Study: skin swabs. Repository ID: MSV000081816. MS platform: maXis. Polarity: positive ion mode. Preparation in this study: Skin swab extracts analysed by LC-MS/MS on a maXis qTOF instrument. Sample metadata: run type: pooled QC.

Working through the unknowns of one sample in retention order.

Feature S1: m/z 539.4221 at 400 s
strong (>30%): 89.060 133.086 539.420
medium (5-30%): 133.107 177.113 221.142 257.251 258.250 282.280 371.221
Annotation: Low-mass fragments fit 89.060 C4H9O2+. Possible markers: 89.060 (polyethylene glycol unit).

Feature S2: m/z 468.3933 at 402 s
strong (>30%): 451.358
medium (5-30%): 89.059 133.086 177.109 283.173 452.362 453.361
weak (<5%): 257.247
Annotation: Assigned ions: 451.358 C24H51O7+, 283.173 C12H27O7+, 257.247 C16H33O2+. [M+NH4]+ of C24H50O7; probably Hexaethylene glycol monododecyl ether, CCCCCCCCCCCCOCCOCCOCCOCCOCCOCCO or a near isomer. (p = 0.70).
Possible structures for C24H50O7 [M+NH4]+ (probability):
Hexaethylene glycol monododecyl ether, CCCCCCCCCCCCOCCOCCOCCOCCOCCOCCO: 70%
other: 30%

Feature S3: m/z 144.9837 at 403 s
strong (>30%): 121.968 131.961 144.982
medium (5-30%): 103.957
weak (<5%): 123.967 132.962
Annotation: Ion formula probably C5H2N2NaS+. This scan alone may not settle the call. Some main peaks are unassigned, so the spectrum may be mixed.

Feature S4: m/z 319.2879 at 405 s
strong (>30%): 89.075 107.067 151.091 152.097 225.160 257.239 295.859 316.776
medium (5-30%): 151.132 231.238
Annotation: Ion formula probably C18H39O4+. This scan alone may not settle the call. Some main peaks are unassigned, so the spectrum may be mixed.

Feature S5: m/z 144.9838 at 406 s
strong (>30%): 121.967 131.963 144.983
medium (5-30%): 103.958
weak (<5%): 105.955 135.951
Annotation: Likely chromium adduct ion: CrC2H7NO3+. (p = 0.86)

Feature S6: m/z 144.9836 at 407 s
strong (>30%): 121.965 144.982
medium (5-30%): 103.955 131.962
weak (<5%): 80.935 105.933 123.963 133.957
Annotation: Ion formula probably C5H2N2NaS+. This scan alone may not settle the call.

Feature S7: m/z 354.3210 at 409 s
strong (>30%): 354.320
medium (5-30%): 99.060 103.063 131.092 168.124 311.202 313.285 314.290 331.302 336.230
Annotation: Not annotated.

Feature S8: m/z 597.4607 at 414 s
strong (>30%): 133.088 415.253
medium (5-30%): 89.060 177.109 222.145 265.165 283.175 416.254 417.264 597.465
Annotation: Ion formula probably C31H65O10+. This scan alone may not settle the call. (p = 0.79).
Possible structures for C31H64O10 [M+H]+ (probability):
CCCCCCCC(CCCCC)OCCOCCOCCOCCOCCOCCOCCOCCOCCO: 11%
CCCCCCCCCCCCCOCCOCCOCCOCCOCCOCCOCCOCCOCCO: 10%
other: 79%

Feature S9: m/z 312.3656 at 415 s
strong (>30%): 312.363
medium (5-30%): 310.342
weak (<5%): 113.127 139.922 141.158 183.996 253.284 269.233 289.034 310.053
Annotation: Ion formula probably C21H46N+. This scan alone may not settle the call.

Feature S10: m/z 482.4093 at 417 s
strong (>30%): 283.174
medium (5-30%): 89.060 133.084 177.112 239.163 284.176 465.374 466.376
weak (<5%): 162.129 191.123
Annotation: C25H56NO7+; most likely C25H52O7 as [M+NH4]+. No structure assigned. This scan alone may not settle the call. (p = 0.82).
Possible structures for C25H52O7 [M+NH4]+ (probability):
CCCCCCCCCCCCCOCCOCCOCCOCCOCCOCCO: 18%
CCCCCCCCCCCC(C)OCCOCCOCCOCCOCCOCCO (in silico): 8%
other: 74%

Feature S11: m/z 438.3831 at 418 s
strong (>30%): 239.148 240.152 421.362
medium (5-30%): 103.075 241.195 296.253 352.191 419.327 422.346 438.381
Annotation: Ion formula probably C23H52NO6+. Another ion of the same compound would help confirm this. (p = 0.76)

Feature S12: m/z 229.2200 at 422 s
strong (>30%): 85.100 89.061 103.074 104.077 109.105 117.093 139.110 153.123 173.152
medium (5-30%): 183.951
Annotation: Low-mass fragments fit 89.061 C4H9O2+. Possible markers: 89.061 (polyethylene glycol unit).

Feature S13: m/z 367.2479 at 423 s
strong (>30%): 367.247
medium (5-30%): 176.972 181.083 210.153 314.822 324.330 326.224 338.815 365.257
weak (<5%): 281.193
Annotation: Composition C19H36NaO5+; not identified further. Another ion of the same compound would help confirm this.

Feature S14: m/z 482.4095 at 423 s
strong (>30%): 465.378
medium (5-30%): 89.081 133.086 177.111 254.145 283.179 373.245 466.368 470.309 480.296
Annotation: Ion formula probably C25H56NO7+. This scan alone may not settle the call.

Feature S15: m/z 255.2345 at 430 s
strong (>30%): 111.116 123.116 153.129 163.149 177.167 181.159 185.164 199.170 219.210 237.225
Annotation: Composition C16H31O2+; not identified further. This scan alone may not settle the call.

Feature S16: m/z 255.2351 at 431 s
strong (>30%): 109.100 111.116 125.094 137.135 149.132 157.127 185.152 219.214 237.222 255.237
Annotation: Mass differences fit 2 H2O to 219.214.

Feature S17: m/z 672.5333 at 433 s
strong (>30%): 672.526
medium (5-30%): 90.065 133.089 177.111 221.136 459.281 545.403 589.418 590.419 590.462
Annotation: Ion formula probably C34H74NO11+. This scan alone may not settle the call.

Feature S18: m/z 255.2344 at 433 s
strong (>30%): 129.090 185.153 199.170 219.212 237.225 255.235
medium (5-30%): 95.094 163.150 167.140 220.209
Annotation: Composition C16H31O2+; not identified further. This scan alone may not settle the call.

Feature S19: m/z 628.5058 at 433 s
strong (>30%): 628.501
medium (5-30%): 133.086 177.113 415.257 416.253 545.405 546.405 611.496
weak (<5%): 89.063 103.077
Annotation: Ion formula probably C32H70NO10+. This scan alone may not settle the call.

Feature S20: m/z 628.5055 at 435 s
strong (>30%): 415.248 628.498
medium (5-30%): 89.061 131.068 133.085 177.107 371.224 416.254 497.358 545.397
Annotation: Ion formula probably C32H70NO10+. This scan alone may not settle the call.

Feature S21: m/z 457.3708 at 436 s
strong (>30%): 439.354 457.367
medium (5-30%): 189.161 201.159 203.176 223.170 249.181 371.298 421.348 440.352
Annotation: Ion formula probably C30H49O3+. (p = 0.84)

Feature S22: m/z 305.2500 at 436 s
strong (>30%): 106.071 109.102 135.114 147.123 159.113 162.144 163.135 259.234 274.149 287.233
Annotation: Composition C20H33O2+; not identified further. This scan alone may not settle the call.

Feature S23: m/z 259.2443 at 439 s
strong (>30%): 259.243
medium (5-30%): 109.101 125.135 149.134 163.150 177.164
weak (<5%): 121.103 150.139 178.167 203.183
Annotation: Composition C19H31+; not identified further. This scan alone may not settle the call.

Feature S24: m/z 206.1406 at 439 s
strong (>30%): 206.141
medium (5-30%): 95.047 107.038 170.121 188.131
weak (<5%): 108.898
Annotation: Ion formula probably C9H20NO4+.

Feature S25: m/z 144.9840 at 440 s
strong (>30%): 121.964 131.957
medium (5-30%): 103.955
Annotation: Likely chromium adduct ion: CrC2H7NO3+. (p = 0.86)

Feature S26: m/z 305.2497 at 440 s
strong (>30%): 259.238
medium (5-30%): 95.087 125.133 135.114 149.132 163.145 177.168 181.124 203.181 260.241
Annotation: Composition C20H33O2+; not identified further. This scan alone may not settle the call.

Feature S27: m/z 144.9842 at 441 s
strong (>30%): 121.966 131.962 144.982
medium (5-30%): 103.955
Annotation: Likely chromium adduct ion: CrC2H7NO3+. (p = 0.86)

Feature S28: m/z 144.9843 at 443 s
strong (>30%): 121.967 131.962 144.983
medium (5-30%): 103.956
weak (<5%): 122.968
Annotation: Likely chromium adduct ion: CrC2H7NO3+. (p = 0.86)

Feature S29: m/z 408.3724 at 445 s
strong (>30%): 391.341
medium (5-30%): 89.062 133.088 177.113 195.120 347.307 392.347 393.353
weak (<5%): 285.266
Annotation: C22H50NO5+; most likely C22H46O5 as [M+NH4]+. No structure assigned. This scan alone may not settle the call. (p = 0.86).
Possible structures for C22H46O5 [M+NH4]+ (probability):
2-[2-[2-(2-tetradecoxyethoxy)ethoxy]ethoxy]ethanol, CCCCCCCCCCCCCCOCCOCCOCCOCCO: 37%
other: 63%

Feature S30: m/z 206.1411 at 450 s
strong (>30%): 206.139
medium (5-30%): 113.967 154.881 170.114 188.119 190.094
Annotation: Ion formula probably C9H20NO4+. This scan alone may not settle the call.

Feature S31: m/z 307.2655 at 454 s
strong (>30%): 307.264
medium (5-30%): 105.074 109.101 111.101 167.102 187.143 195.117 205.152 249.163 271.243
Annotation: Ion formula probably C20H35O2+. This scan alone may not settle the call.

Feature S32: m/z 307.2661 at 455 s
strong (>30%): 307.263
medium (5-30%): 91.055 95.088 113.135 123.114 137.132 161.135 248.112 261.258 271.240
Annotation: Composition C20H35O2+; not identified further. This scan alone may not settle the call.

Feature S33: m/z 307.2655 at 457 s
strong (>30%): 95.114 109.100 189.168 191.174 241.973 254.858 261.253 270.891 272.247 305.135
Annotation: Ion formula probably C20H35O2+. This scan alone may not settle the call. Some main peaks are unassigned, so the spectrum may be mixed.

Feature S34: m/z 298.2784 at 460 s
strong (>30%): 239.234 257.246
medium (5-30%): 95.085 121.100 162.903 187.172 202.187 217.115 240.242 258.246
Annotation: No confident match or formula.
